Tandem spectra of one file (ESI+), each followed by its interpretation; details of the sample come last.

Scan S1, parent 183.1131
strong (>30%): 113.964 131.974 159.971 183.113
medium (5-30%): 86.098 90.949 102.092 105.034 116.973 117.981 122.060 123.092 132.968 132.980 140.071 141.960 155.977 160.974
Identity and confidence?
Composition C9H15N2O2+; not identified further. This ion alone may not settle the call. Some main peaks are unassigned, so the spectrum may be mixed. Retention time: 0.6 min.

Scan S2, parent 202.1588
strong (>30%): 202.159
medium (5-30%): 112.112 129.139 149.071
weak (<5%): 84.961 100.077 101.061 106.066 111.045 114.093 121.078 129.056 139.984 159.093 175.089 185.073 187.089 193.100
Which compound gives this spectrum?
Fragments with one fitting formula: 112.112 C7H14N+. Formula: undetermined. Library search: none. Retention time: 2.2 min.

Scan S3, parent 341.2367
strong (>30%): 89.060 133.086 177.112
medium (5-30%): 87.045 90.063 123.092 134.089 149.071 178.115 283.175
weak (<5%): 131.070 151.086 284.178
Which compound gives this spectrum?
Fragments with one fitting formula: 89.060 C4H9O2+, 87.045 C4H7O2+. Commonly read as 89.060 (polyethylene glycol unit), though other structures fit. Formula: undetermined. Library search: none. Retention time: 2.9 min.

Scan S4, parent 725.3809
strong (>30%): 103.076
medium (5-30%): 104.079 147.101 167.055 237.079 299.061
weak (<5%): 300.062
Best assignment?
Formula: undetermined. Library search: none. Retention time: 9.3 min.

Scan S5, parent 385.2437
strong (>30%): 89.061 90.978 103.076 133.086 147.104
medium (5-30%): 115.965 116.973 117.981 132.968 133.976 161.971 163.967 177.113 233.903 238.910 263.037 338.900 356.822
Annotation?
Tentatively COCCOCCOCCOCCOCCOCCOCCOCCO (C17H36O9, [M+H]+). Retention time: 10.9 min.
Ranked candidates for C17H36O9 [M+H]+: COCCOCCOCCOCCOCCOCCOCCOCCO, p=58%; not listed, p=42%
Peaks: 177.113 C8H17O4+; 147.104 C7H15O3+; 103.076 C5H11O2+; 89.061 C4H9O2+

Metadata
Sample origin: Homo sapiens
Mass spectrometer: Q Exactive
Study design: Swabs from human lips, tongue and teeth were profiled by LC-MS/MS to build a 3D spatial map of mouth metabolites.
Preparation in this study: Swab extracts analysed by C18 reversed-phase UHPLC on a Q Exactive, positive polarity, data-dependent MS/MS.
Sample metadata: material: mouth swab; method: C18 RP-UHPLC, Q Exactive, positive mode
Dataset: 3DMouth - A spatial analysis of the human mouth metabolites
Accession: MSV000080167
